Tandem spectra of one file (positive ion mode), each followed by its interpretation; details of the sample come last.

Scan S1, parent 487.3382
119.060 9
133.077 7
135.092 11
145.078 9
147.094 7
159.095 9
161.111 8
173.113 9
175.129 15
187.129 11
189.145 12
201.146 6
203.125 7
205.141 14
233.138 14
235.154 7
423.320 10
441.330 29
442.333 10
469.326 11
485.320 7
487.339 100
Precursor loses H2O to 469.326. Formula: undetermined. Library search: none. Eluted at 262 s.

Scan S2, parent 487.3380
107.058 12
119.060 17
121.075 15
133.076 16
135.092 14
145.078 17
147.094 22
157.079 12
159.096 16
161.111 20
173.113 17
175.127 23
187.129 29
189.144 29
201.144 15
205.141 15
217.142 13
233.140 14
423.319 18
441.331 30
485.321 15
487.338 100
Precursor loses CH2O2 to 441.331. Formula: undetermined. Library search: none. Eluted at 264 s.

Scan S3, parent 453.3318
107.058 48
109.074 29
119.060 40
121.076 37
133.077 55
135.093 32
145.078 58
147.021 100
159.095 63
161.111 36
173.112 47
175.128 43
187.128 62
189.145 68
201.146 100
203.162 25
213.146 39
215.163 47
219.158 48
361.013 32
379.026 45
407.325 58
Precursor loses CH2O2 to 407.325. Fragments with one fitting formula: 121.076 C7H9N2+. Formula: undetermined. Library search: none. Eluted at 266 s.

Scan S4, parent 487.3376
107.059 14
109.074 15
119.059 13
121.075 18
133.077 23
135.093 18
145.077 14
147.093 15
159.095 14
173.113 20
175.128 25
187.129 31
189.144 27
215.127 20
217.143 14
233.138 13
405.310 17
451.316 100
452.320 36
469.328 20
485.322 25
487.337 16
Precursor loses 2 H2O to 451.316. Formula: undetermined. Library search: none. Eluted at 270 s.

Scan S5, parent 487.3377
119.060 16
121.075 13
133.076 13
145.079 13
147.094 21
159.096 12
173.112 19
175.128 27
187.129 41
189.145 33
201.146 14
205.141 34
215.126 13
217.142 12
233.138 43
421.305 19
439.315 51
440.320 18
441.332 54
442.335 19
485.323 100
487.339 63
Precursor loses CH2O2 to 441.332. Formula: undetermined. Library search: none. Eluted at 273 s.

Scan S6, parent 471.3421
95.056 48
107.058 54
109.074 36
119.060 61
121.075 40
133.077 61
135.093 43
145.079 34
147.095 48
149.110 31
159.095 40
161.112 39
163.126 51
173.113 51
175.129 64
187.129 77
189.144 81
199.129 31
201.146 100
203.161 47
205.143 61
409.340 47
Formula: undetermined. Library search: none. Eluted at 274 s.

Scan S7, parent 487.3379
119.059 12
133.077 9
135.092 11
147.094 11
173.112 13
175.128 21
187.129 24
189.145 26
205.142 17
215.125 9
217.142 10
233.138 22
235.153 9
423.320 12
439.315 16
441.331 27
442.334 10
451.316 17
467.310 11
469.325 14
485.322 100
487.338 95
Precursor loses 2 H2O to 451.316, CH2O2 to 441.331, CH2O2 + H2O to 423.320. Formula: undetermined. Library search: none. Eluted at 275 s.

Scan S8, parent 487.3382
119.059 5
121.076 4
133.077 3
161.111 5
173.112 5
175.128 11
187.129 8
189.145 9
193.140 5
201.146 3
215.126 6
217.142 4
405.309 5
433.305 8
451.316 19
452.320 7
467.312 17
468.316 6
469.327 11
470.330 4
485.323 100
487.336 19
Precursor loses H2O to 469.327, 2 H2O to 451.316. Ranked ion formulas (unconfirmed): C25H47N2O7+ 0.61. If right, neutral C25H46N2O7, [M+H]+. Under C25H47N2O7+: assigned ions: 469.327 C25H45N2O6+, 451.316 C25H43N2O5+, 433.305 C25H41N2O4+, 121.076 C7H9N2+. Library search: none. Eluted at 276 s.

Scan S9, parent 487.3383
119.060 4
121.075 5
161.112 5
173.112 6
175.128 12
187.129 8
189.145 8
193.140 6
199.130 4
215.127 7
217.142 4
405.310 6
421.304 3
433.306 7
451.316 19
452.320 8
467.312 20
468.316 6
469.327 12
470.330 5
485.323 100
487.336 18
Precursor loses H2O to 469.327, 2 H2O to 451.316. Ranked ion formulas (unconfirmed): C25H47N2O7+ 0.75. If right, neutral C25H46N2O7, [M+H]+. Under C25H47N2O7+: peaks explained: 469.327 C25H45N2O6+, 451.316 C25H43N2O5+, 433.306 C25H41N2O4+, 215.127 C11H19O4+, 121.075 C7H9N2+, 119.060 C7H7N2+. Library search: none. Eluted at 278 s.

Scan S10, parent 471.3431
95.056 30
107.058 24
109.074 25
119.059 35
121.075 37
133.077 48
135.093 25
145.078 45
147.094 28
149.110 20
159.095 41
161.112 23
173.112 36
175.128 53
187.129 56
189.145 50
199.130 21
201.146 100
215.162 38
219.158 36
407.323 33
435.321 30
Precursor loses 2 H2O to 435.321. Formula: undetermined. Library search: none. Eluted at 278 s.

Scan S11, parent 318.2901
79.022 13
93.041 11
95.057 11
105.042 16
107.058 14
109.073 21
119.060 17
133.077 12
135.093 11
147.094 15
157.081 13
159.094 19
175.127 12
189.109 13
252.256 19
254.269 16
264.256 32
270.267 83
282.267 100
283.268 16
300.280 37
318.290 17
Precursor loses H2O to 300.280. Fragments with one fitting formula: 119.060 C7H7N2+. Formula: undetermined. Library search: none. Eluted at 281 s.

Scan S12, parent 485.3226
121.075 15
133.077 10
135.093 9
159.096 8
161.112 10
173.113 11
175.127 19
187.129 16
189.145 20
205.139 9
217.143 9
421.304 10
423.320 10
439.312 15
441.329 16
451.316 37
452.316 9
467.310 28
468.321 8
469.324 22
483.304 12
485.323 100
Precursor loses CH2O2 + H2O to 421.304. Formula: undetermined. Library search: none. Eluted at 282 s.

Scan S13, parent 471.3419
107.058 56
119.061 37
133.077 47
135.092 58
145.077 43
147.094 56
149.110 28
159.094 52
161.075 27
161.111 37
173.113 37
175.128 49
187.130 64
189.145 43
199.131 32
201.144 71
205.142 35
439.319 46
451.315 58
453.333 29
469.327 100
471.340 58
Fragments with one fitting formula: 135.092 C8H11N2+. Formula: undetermined. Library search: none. Eluted at 282 s.

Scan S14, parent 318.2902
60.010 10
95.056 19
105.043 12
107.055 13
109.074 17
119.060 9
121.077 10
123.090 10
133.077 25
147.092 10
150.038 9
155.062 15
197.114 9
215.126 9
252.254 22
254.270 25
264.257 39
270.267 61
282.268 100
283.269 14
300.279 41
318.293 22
Precursor loses H2O to 300.279, 2 H2O to 282.268. Fragments with one fitting formula: 147.092 C9H11N2+, 119.060 C7H7N2+. Formula: undetermined. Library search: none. Eluted at 283 s.

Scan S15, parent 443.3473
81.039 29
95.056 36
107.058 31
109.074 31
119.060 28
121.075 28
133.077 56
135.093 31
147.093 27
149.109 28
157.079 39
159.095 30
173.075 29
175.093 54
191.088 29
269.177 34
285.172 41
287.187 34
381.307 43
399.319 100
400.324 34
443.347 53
Formula: undetermined. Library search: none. Eluted at 290 s.

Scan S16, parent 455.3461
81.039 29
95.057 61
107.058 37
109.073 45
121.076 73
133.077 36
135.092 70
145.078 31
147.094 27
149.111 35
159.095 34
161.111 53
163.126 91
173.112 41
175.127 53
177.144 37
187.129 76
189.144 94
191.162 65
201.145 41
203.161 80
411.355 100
Precursor loses CO2 to 411.355. Fragments with one fitting formula: 135.092 C8H11N2+, 121.076 C7H9N2+. Formula: undetermined. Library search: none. Eluted at 292 s.

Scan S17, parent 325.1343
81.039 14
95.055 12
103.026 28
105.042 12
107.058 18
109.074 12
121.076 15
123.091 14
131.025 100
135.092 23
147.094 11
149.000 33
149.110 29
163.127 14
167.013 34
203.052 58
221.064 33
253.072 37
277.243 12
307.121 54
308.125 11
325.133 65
Fragments with one fitting formula: 135.092 C8H11N2+, 121.076 C7H9N2+. Formula: undetermined. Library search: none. Eluted at 292 s.

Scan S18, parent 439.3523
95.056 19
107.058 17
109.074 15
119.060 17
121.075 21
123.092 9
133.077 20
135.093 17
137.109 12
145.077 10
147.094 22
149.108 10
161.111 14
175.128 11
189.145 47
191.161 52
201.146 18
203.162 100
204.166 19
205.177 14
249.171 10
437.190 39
Fragments with one fitting formula: 123.092 C7H11N2+, 119.060 C7H7N2+. Formula: undetermined. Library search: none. Eluted at 293 s.

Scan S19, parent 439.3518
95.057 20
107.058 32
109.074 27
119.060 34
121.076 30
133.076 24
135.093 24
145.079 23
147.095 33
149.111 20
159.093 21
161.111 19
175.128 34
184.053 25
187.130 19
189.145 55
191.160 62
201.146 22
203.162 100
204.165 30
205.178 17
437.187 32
Fragments with one fitting formula: 121.076 C7H9N2+, 119.060 C7H7N2+. Formula: undetermined. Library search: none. Eluted at 295 s.

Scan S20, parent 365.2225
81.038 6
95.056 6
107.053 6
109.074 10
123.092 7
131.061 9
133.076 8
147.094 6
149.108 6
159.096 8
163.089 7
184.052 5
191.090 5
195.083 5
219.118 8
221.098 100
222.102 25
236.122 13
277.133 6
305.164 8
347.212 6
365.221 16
Fragments with one fitting formula: 149.108 C9H13N2+, 131.061 C8H7N2+. Formula: undetermined. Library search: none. Eluted at 297 s.

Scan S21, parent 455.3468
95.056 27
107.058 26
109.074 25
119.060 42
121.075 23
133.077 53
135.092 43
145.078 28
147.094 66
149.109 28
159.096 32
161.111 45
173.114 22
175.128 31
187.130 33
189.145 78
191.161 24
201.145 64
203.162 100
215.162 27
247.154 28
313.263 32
Formula: undetermined. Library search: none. Eluted at 297 s.

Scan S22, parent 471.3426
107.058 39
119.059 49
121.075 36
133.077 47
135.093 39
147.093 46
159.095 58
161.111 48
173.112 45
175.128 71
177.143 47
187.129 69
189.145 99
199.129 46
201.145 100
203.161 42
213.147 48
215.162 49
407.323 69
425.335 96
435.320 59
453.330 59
Precursor loses H2O to 453.330, 2 H2O to 435.320, CH2O2 to 425.335. Formula: undetermined. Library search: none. Eluted at 300 s.

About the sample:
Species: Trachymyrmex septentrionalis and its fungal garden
MS platform: impact HD
Sample: material: fungus garden; latitude and longitude as deposited: 39.92 N, 74.52 W; extract: dichloromethane:methanol 2:1
Dataset: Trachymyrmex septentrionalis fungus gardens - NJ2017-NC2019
Tags: Trachymyrmex septentrionalis, Fungus garden, Fungus-growing ants
Repository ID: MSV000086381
